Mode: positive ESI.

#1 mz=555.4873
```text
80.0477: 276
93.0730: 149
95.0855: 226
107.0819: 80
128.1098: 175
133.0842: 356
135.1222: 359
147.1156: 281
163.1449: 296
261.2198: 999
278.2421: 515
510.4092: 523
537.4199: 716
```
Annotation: Tentative composition C36H63N2O2+. This scan alone may not settle the call. Eluted at 8.0 min.

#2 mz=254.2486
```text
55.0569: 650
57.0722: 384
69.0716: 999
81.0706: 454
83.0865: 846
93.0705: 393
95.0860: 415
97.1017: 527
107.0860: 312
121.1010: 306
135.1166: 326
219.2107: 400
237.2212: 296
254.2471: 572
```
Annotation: Ion formula C16H32NO+; adduct and structure open. Eluted at 8.2 min.
Peak assignments: 81.0706: C6H9+; 83.0865: C6H11+; 93.0705: C7H9+; 95.0860: C7H11+; 97.1017: C7H13+; 107.0860: C8H11+; 121.1010: C9H13+; 135.1166: C10H15+; 219.2107: C16H27+ (loss of H2O + NH3); 237.2212: C16H29O+ (loss of NH3); 254.2471: precursor

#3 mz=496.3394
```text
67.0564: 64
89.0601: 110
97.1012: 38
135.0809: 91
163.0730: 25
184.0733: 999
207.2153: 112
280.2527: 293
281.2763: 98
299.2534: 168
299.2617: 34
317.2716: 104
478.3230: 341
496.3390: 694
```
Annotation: Tentative composition C24H51NO7P+. Eluted at 7.9 min.
Peak assignments: 135.0809: C9H11O+; 184.0733: C5H15NO4P+; 496.3390: precursor

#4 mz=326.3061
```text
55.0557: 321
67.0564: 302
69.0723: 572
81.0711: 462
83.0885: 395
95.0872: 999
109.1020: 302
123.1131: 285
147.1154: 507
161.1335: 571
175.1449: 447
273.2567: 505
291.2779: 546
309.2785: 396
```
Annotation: Small ions: 109.1020 C8H13+, 81.0711 C6H9+. Eluted at 8.0 min.

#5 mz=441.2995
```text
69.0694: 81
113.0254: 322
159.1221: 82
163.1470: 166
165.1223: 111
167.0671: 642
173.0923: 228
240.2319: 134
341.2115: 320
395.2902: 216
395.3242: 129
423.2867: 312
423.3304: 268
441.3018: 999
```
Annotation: Tentative composition C28H41O4+. Eluted at 8.0 min.

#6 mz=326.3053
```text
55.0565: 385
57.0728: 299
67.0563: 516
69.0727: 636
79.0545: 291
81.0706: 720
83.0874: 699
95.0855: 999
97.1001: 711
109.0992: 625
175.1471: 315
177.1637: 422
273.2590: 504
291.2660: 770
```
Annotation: Ion formula C20H40NO2+; adduct and structure open. This scan alone may not settle the call. Eluted at 8.0 min.

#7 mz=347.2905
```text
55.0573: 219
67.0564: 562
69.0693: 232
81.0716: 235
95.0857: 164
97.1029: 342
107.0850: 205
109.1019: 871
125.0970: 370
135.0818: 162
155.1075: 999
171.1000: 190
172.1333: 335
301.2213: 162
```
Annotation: Tentative composition C18H39N2O4+. Eluted at 8.0 min.
Peak assignments: 69.0693: C5H9+; 95.0857: C7H11+; 107.0850: C8H11+; 109.1019: C8H13+; 125.0970: C8H13O+; 135.0818: C9H11O+; 155.1075: C9H15O2+; 172.1333: C9H18NO2+

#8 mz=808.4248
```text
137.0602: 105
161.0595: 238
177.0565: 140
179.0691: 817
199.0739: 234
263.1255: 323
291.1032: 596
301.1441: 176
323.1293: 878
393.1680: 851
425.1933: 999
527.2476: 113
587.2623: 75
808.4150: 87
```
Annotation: C45H62NO12+; most likely C45H58O12 as [M+NH4]+. No structure assigned. Eluted at 8.0 min.
Peak assignments: 137.0602: C8H9O2+; 161.0595: C10H9O2+; 177.0565: C10H9O3+; 291.1032: C19H15O3+; 301.1441: C18H21O4+; 323.1293: C20H19O4+; 425.1933: C32H25O+; 587.2623: C35H39O8+
Structure candidates for C45H58O12 [M+NH4]+, most likely first: COc1cc(C(Oc2ccc(C=CCOC(=O)CC(C)C)cc2OC)C(COC(=O)CC(C)C)Oc2ccc(C=CCOC(=O)CC(C)C)cc2OC)ccc1O (in silico) (19%); none of these (81%)

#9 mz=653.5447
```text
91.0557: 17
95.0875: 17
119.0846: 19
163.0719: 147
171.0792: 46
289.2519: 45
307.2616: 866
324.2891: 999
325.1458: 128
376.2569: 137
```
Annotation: Tentative formulas, best first: C38H73N2O6+ (score 0.16, explains 91%). Eluted at 8.0 min.

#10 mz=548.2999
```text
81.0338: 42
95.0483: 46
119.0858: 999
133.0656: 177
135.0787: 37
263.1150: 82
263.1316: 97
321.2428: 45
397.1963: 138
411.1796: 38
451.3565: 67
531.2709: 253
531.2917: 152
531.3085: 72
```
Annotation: C33H42NO6+; most likely C33H38O6 as [M+NH4]+. No structure assigned. This scan alone may not settle the call. Eluted at 8.0 min.
Peak assignments: 81.0338: C5H5O+; 95.0483: C6H7O+; 119.0858: C9H11+; 133.0656: C9H9O+; 321.2428: C20H33O3+

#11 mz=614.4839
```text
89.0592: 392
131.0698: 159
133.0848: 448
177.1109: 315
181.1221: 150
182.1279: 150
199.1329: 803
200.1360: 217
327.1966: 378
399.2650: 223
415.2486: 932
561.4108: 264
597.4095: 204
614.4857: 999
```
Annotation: Tentative composition C31H68NO10+. Eluted at 8.2 min.

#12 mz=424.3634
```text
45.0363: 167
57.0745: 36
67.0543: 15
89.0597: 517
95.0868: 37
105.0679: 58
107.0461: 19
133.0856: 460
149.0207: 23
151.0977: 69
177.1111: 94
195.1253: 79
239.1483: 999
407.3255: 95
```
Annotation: Likely Laureth-5, CCCCCCCCCCCCOCCOCCOCCOCCOCCO or a close isomer (C22H46O6, [M+NH4]+). Eluted at 8.0 min.
Peak assignments: 151.0977: C6H15O4+; 239.1483: C10H23O6+
Structure candidates for C22H46O6 [M+NH4]+, most likely first: Laureth-5, CCCCCCCCCCCCOCCOCCOCCOCCOCCO (47%); CCCCCCCCCCC(C)OCCOCCOCCOCCOCCO (17%); CCCCCCCCCC(CC)OCCOCCOCCOCCOCCO (9%); CCCCCCCC(CCCC)OCCOCCOCCOCCOCCO (4%); none of these (23%)

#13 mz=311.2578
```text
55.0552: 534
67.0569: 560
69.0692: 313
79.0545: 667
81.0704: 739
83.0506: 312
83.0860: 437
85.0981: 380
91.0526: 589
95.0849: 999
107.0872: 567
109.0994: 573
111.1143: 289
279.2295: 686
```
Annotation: Ion formula C19H35O3+; adduct and structure open. This scan alone may not settle the call. Eluted at 8.1 min.

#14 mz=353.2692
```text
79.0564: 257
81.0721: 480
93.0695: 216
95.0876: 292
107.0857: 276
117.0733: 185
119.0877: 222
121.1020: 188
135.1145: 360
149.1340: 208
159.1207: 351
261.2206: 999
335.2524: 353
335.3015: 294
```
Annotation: Small ions: 149.1340 C11H17+, 121.1020 C9H13+, 107.0857 C8H11+. Eluted at 8.1 min.

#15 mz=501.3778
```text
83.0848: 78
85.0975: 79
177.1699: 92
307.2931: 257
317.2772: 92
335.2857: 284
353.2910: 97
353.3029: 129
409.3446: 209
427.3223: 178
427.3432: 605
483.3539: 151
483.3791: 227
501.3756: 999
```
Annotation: Tentative composition C28H53O7+. Eluted at 8.0 min.

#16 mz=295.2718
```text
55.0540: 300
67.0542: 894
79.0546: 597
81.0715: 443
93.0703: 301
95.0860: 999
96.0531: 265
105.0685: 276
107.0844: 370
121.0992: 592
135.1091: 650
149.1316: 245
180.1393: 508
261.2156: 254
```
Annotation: Tentative composition C18H35N2O+. Another ion of the same compound would help confirm this. Eluted at 8.0 min.

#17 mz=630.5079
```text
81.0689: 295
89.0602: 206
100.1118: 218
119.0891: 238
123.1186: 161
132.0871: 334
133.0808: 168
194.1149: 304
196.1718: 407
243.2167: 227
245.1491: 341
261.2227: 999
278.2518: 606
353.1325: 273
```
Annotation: Small ions: 100.1118 C6H14N+, 89.0602 C4H9O2+. Often a marker: 89.0602 (polyethylene glycol unit); isomers are possible. Eluted at 8.1 min.

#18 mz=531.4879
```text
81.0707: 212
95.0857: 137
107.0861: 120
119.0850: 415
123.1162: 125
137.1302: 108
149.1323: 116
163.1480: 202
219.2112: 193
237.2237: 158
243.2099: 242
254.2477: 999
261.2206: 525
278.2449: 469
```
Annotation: Small ions: 107.0861 C8H11+, 95.0857 C7H11+, 81.0707 C6H9+. Eluted at 8.1 min.

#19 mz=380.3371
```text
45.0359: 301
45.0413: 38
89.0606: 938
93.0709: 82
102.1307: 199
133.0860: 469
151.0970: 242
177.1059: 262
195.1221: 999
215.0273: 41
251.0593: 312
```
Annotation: [M+NH4]+ of C20H42O5; a weak lead is 3,6,9,12-Tetraoxatetracosan-1-ol, CCCCCCCCCCCCOCCOCCOCCOCCO or something close to it. Eluted at 8.0 min.
Peak assignments: 93.0709: C7H9+; 151.0970: C6H15O4+; 195.1221: C8H19O5+
Structure candidates for C20H42O5 [M+NH4]+, most likely first: 3,6,9,12-Tetraoxatetracosan-1-ol, CCCCCCCCCCCCOCCOCCOCCOCCO (65%); 2-[2-[2-(2-dodecan-2-yloxyethoxy)ethoxy]ethoxy]ethanol, CCCCCCCCCCC(C)OCCOCCOCCOCCO (9%); 2-[2-[2-(2-dodecan-3-yloxyethoxy)ethoxy]ethoxy]ethanol, CCCCCCCCCC(CC)OCCOCCOCCOCCO (6%); none of these (20%)

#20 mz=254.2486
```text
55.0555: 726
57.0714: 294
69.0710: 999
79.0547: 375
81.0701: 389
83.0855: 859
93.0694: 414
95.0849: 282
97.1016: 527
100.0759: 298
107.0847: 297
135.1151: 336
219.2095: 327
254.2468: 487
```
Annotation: A weak lead: FA 16:1 amide, C16H31NO, [M+H]+. Eluted at 8.1 min.
Peak assignments: 55.0555: C4H7+; 69.0710: C5H9+; 79.0547: C6H7+; 81.0701: C6H9+; 83.0855: C6H11+; 93.0694: C7H9+; 95.0849: C7H11+; 97.1016: C7H13+; 100.0759: C5H10NO+; 107.0847: C8H11+; 254.2468: precursor

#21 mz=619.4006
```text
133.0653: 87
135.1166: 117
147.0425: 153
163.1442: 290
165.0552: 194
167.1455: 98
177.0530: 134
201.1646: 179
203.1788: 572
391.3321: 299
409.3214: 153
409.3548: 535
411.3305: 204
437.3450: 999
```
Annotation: Tentative composition C39H55O6+. Eluted at 7.9 min.
Peak assignments: 133.0653: C9H9O+; 135.1166: C10H15+; 165.0552: C9H9O3+; 201.1646: C15H21+; 203.1788: C15H23+; 437.3450: C30H45O2+

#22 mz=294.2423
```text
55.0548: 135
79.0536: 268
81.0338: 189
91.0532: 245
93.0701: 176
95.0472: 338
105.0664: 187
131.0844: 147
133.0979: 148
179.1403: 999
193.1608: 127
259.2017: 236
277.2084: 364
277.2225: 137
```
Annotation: Ion formula C18H32NO2+; adduct and structure open. This scan alone may not settle the call. Much of the strong signal is not assigned to this ion. Eluted at 8.0 min.

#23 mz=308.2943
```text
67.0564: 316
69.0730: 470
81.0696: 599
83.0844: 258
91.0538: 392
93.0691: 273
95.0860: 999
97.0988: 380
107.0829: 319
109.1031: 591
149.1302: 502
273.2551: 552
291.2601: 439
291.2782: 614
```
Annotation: Ion formula C20H38NO+; adduct and structure open. This scan alone may not settle the call. Much of the strong signal is not assigned to this ion. Eluted at 8.1 min.

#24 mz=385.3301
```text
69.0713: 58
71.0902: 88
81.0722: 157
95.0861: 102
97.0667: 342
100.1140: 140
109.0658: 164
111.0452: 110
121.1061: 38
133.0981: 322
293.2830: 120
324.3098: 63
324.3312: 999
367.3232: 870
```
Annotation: Tentative composition C23H45O4+. Eluted at 8.0 min.

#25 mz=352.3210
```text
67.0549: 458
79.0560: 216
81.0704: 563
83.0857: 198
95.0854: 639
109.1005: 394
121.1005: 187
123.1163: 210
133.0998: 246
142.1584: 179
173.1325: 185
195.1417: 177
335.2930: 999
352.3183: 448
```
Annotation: C22H42NO2+; most likely C22H38O2 as [M+NH4]+. No structure assigned. Eluted at 8.2 min.
Peak assignments: 67.0549: C5H7+; 81.0704: C6H9+; 83.0857: C6H11+; 95.0854: C7H11+; 109.1005: C8H13+; 121.1005: C9H13+; 123.1163: C9H15+; 173.1325: C13H17+; 335.2930: C22H39O2+ (loss of NH3); 352.3183: precursor

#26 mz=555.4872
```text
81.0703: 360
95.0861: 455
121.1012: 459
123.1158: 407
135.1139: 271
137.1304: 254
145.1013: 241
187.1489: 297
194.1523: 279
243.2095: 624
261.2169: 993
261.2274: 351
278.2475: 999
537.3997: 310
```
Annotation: Tentative composition C36H63N2O2+. This scan alone may not settle the call. Eluted at 8.1 min.
Peak assignments: 81.0703: C6H9+; 95.0861: C7H11+; 121.1012: C9H13+; 135.1139: C5H15N2O2+; 145.1013: C11H13+; 187.1489: C14H19+; 243.2095: C18H27+; 278.2475: C18H32NO+

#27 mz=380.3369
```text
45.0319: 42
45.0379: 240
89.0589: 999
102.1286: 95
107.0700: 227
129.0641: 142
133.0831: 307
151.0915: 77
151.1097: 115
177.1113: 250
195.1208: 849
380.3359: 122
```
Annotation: Ion formula C20H46NO5+; adduct and structure open. This scan alone may not settle the call. Eluted at 8.0 min.

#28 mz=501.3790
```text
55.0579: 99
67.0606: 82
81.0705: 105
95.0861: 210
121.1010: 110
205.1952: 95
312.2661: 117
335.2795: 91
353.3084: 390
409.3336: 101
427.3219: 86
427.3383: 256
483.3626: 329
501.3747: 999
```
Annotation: Small ions: 95.0861 C7H11+, 81.0705 C6H9+. Eluted at 7.9 min.

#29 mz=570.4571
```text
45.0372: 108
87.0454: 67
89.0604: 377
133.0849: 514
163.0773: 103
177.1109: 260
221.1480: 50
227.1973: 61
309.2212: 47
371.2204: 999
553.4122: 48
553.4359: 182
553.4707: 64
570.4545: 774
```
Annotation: Tentative composition C29H64NO9+. This scan alone may not settle the call. Eluted at 8.2 min.

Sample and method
Source given for the study: unidentified soil organisms
MS platform: TripleTOF 5600
Method: positive mode, TripleTOF 5600
Material: soil
Study: Nitrogen deposition soil samples
Accession: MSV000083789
